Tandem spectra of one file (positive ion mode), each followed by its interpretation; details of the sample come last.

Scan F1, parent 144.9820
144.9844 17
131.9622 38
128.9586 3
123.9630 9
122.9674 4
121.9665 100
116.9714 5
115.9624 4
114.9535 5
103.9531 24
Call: Likely inorganic or metal-containing ion. Confidence 0.80. Observed at 9.8 min.

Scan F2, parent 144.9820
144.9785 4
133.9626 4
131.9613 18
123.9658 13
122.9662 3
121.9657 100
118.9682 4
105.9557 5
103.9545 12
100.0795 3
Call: Likely inorganic or metal-containing ion. Confidence 0.80. Observed at 9.9 min.

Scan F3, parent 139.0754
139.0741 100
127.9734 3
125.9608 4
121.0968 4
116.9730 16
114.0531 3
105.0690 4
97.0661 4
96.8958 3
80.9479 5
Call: Ion C8H11O2+, likely [M+H]+ of C8H10O2; structure open. Observed at 9.9 min.

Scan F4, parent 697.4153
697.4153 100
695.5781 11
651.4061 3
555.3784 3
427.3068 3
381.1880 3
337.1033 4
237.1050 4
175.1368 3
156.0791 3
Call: Losses from the precursor: CH2O2 to 651.4061. Observed at 9.9 min.

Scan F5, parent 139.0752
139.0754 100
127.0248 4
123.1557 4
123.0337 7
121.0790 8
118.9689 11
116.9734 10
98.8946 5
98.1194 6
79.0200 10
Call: Ion C8H11O2+, likely [M+H]+ of C8H10O2; structure open. Observed at 9.9 min.

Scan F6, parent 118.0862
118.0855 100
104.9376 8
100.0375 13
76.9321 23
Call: The ion is C5H12NO2+. Observed at 9.9 min.

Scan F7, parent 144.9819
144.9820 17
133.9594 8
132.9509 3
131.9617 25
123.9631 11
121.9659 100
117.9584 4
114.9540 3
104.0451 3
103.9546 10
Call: Likely inorganic or metal-containing ion. Confidence 0.80. Observed at 9.9 min.

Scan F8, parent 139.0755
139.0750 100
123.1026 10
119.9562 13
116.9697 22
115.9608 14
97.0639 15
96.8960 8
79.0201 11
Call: Ion C8H11O2+, likely [M+H]+ of C8H10O2; structure open. Observed at 9.9 min.

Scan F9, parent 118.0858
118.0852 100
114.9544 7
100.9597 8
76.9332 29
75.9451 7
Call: Tentative composition C5H12NO2+. Observed at 9.9 min.

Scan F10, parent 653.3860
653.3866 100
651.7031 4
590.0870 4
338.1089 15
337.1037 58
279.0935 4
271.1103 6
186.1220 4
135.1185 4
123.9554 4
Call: Not annotated. Observed at 10.0 min.

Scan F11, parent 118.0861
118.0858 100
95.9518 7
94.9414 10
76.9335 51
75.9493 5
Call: The ion is C5H12NO2+. Observed at 10.0 min.

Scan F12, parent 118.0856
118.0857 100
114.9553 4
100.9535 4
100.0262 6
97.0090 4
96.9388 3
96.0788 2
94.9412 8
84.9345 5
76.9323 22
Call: The ion is C5H12NO2+. This scan alone may not settle the call. Observed at 10.0 min.

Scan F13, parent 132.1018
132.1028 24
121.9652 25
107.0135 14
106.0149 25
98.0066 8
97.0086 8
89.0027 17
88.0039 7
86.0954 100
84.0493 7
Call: Tentatively Leucine, CC(C)CC(N)C(=O)O or a related isomer (C6H13NO2, [M+H]+). Class: Carboxylic acids and derivatives. Confidence 0.65. Observed at 10.0 min.
Ranked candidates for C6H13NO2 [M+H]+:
Leucine, CC(C)CC(N)C(=O)O (0.65)
Isoleucine, CCC(C)C(N)C(=O)O (0.06)
none of these (0.29)
Peak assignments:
86.0954: C5H12N+ (CH2O2 lost)
132.1028: precursor

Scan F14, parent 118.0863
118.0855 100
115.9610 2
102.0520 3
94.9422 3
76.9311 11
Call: The ion is C5H12NO2+. Observed at 10.0 min.

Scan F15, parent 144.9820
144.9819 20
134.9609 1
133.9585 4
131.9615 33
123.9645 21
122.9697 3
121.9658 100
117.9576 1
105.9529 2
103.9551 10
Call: Likely inorganic or metal-containing ion. Confidence 0.80. Observed at 10.0 min.

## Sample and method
Mass spectrometer: maXis
Run type: blank
Data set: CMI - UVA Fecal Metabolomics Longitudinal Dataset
